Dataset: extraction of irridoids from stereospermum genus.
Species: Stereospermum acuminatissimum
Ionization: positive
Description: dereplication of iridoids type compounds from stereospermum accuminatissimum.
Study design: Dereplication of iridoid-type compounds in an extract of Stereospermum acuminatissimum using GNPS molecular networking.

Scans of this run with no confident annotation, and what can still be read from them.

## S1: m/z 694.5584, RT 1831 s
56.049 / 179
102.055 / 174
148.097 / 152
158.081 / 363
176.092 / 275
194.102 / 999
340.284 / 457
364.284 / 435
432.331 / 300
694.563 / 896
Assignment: Formula candidates: C41H76NO7+ 0.82. The first would be C41H75NO7 as [M+H]+. Assuming C41H76NO7+: peaks explained: 364.284 C22H38NO3+, 340.284 C20H38NO3+, 194.102 C7H16NO5+, 158.081 C7H12NO3+. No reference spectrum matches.

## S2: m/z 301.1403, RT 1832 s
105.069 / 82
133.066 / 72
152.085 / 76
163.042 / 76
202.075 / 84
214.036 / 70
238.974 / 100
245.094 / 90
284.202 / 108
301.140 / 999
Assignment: Best ion formula, uncertain: C16H22NaO4+.

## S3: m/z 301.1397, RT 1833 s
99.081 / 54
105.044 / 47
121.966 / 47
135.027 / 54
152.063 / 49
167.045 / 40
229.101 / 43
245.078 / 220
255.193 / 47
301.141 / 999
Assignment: Neutral losses: C4H8 to 245.078. Tentatively Dibutyl phthalate, CCCCOC(=O)c1ccccc1C(=O)OCCCC or a related isomer (C16H22O4, [M+Na]+).

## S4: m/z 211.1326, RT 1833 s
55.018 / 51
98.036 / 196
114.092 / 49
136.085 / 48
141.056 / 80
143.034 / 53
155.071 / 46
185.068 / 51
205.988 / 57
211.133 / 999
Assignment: Neutral losses: C4H8 to 155.071. Fragments: 155.071 C8H11O3+, 55.018 C3H3O+. Best ion formula, uncertain: C12H19O3+.

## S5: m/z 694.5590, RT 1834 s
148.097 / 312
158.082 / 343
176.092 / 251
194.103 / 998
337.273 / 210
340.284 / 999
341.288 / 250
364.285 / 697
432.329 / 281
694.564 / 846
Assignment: Low-mass fragments fit 158.082 C7H12NO3+, 148.097 C6H14NO3+. Formula candidates: C41H76NO7+ 0.88. The first would be C41H75NO7 as [M+H]+. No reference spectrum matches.

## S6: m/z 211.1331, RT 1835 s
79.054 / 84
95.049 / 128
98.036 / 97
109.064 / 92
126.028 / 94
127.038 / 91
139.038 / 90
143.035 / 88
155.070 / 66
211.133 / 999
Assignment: Neutral losses: C4H8 to 155.070. Ion formula C12H19O3+; adduct and structure open. This scan alone may not settle the call.

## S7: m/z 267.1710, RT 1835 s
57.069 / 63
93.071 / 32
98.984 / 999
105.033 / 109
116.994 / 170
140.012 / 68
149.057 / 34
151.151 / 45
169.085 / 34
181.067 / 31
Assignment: [M+H]+ of C12H27O4P; best candidate, uncertain: Tributyl phosphate, CCCCOP(=O)(OCCCC)OCCCC. Class: Organic phosphoric acids and derivatives.
Possible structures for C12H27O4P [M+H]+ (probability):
  Tributyl phosphate, CCCCOP(=O)(OCCCC)OCCCC 0.56
  Triisobutyl phosphate, CC(C)COP(=O)(OCC(C)C)OCC(C)C 0.06
  none of these 0.38

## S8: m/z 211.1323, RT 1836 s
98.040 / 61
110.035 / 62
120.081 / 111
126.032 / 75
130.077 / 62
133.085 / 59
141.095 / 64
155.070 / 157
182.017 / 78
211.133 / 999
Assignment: Neutral losses: C4H8 to 155.070. Low-mass fragments fit 155.070 C8H11O3+. Formula: undetermined. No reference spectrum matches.

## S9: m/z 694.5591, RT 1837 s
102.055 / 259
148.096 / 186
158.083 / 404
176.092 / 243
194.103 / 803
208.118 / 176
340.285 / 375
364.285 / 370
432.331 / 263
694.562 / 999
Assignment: Low-mass fragments fit 102.055 C4H8NO2+. Formula: undetermined. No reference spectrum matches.

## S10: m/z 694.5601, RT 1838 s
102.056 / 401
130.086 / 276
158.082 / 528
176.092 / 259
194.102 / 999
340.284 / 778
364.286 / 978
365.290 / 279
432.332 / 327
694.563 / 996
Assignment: Low-mass fragments fit 130.086 C6H12NO2+. Formula: undetermined. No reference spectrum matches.

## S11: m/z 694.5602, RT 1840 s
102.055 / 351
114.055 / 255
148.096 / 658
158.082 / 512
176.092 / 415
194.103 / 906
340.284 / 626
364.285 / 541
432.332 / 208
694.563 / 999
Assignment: Low-mass fragments fit 158.082 C7H12NO3+, 148.096 C6H14NO3+, 114.055 C5H8NO2+, 102.055 C4H8NO2+. Formula: undetermined. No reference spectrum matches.

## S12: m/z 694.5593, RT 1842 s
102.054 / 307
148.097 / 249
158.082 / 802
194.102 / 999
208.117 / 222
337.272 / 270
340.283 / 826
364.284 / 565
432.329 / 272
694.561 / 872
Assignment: Low-mass fragments fit 158.082 C7H12NO3+, 148.097 C6H14NO3+, 102.054 C4H8NO2+. Formula: undetermined. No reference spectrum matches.

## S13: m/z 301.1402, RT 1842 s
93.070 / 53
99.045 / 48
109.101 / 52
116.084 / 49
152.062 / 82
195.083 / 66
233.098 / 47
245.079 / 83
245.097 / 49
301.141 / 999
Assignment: Neutral losses: C4H8 to 245.079. Best ion formula, uncertain: C16H22NaO4+.
Possible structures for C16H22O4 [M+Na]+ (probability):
  Dibutyl phthalate, CCCCOC(=O)c1ccccc1C(=O)OCCCC 0.19
  none of these 0.81

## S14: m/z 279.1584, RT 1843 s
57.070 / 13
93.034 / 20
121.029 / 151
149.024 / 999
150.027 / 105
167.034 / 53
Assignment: Main product ions: 167.034 C8H7O4+, 149.024 C8H5O3+, 121.029 C7H5O2+. Tentatively Dibutyl phthalate, CCCCOC(=O)c1ccccc1C(=O)OCCCC or a related isomer (C16H22O4, [M+H]+). Class: Benzene and substituted derivatives.
Possible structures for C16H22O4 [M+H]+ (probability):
  Dibutyl phthalate, CCCCOC(=O)c1ccccc1C(=O)OCCCC 0.52
  Diisobutyl phthalate, CC(C)COC(=O)c1ccccc1C(=O)OCC(C)C 0.15
  MEHP, CCCCC(CC)COC(=O)c1ccccc1C(=O)O 0.03
  none of these 0.30

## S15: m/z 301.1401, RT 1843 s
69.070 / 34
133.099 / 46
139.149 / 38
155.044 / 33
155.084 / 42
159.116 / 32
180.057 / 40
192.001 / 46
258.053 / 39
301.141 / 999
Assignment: Neutral losses: C6H10O4 to 155.084. Best ion formula, uncertain: C16H22NaO4+.

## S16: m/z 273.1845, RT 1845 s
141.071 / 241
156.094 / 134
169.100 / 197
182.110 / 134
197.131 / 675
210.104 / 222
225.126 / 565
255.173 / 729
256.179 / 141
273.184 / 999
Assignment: Best ion formula, uncertain: C18H25O2+.

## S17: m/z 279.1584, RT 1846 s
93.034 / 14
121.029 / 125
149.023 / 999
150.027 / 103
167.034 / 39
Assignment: C16H23O4+; most likely C16H22O4 as [M+H]+. No structure assigned. Class: Benzene and substituted derivatives.
Possible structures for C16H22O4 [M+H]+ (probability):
  Octyl hydrogen phthalate, CCCCCCCCOC(=O)c1ccccc1C(=O)O 0.25
  Diisobutyl phthalate, CC(C)COC(=O)c1ccccc1C(=O)OCC(C)C 0.09
  Dibutyl phthalate, CCCCOC(=O)c1ccccc1C(=O)OCCCC 0.08
  MEHP, CCCCC(CC)COC(=O)c1ccccc1C(=O)O 0.04
  none of these 0.54

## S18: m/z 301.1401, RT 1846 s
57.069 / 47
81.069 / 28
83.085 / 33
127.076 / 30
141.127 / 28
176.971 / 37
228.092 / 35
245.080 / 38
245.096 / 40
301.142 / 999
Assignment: Neutral losses: C4H8 to 245.080. Tentatively Dibutyl phthalate, CCCCOC(=O)c1ccccc1C(=O)OCCCC or a related isomer (C16H22O4, [M+Na]+).

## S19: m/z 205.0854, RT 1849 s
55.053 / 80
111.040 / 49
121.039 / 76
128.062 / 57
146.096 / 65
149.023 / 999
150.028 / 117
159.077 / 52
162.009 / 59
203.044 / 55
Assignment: Neutral losses: C4H8 to 149.023. C12H13O3+; most likely C12H12O3 as [M+H]+. No structure assigned.

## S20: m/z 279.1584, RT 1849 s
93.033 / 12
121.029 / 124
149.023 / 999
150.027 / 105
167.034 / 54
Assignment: C16H23O4+; most likely C16H22O4 as [M+H]+. No structure assigned.
Possible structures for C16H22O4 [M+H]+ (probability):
  Octyl hydrogen phthalate, CCCCCCCCOC(=O)c1ccccc1C(=O)O 0.25
  Diisobutyl phthalate, CC(C)COC(=O)c1ccccc1C(=O)OCC(C)C 0.10
  Dibutyl phthalate, CCCCOC(=O)c1ccccc1C(=O)OCCCC 0.07
  MEHP, CCCCC(CC)COC(=O)c1ccccc1C(=O)O 0.04
  none of these 0.54

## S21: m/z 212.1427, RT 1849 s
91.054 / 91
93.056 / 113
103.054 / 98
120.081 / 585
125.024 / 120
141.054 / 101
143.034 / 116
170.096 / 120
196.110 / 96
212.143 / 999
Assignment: Neutral losses: C3H6 to 170.096. Fragments: 170.096 C12H12N+, 120.081 C8H10N+, 103.054 C8H7+, 91.054 C7H7+. C15H18N+; most likely C15H17N as [M+H]+. No structure assigned.
Possible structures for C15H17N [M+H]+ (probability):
  N-phenyl-4-propan-2-ylaniline, CC(C)c1ccc(Nc2ccccc2)cc1 0.20
  none of these 0.80

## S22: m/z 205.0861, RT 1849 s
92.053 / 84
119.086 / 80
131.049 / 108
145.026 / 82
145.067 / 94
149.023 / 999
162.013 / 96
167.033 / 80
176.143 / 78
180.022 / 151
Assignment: Neutral losses: C4H8 to 149.023. Ion formula C12H13O3+; adduct and structure open. This scan alone may not settle the call.

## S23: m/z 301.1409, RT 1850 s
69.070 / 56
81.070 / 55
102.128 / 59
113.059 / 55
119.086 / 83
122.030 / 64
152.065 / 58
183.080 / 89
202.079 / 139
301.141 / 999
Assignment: Best ion formula, uncertain: C16H22NaO4+. This scan alone may not settle the call.

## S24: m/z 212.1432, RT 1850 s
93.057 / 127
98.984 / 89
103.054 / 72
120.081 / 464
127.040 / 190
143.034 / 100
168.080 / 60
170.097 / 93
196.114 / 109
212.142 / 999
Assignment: Neutral losses: C3H6 to 170.097. Best ion formula, uncertain: C15H18N+.
Possible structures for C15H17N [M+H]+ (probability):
  N-phenyl-4-propan-2-ylaniline, CC(C)c1ccc(Nc2ccccc2)cc1 0.15
  none of these 0.85

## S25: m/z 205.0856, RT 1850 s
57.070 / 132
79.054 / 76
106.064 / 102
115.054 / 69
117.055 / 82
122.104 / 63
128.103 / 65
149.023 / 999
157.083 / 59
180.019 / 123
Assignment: Neutral losses: C4H8 to 149.023. Fragments: 149.023 C8H5O3+, 117.055 C5H9O3+, 115.054 C9H7+, 79.054 C6H7+, 57.070 C4H9+. Best ion formula, uncertain: C12H13O3+.
Possible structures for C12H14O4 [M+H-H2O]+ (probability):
  Diethyl phthalate, CCOC(=O)c1ccccc1C(=O)OCC 0.16
  Monobutyl phthalate, CCCCOC(=O)c1ccccc1C(=O)O 0.04
  none of these 0.80

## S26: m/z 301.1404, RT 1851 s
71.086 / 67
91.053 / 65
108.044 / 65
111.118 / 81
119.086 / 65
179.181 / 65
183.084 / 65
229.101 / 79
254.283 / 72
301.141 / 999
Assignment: Best ion formula, uncertain: C16H22NaO4+.

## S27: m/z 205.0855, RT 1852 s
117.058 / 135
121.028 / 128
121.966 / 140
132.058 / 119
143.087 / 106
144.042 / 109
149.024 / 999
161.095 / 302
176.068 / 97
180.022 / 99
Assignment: Neutral losses: C4H8 to 149.024. Fragment formulas: 149.024 C8H5O3+, 143.087 C11H11+, 121.028 C7H5O2+. Best ion formula, uncertain: C12H13O3+.

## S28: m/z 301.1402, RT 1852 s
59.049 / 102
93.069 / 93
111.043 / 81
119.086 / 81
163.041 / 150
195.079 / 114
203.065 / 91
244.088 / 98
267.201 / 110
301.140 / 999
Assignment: Best ion formula, uncertain: C16H22NaO4+. This scan alone may not settle the call.

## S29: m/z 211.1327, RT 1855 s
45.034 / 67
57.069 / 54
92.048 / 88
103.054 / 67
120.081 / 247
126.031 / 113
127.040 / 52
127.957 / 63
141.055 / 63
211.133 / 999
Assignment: Low-mass fragments fit 141.055 C7H9O3+, 127.040 C6H7O3+, 57.069 C4H9+. Formula: undetermined. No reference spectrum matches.

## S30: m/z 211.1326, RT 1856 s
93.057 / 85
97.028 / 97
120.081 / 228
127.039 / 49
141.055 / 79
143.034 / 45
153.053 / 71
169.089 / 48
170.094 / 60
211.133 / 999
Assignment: Low-mass fragments fit 141.055 C7H9O3+, 127.039 C6H7O3+, 97.028 C5H5O2+. Formula: undetermined. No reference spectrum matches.
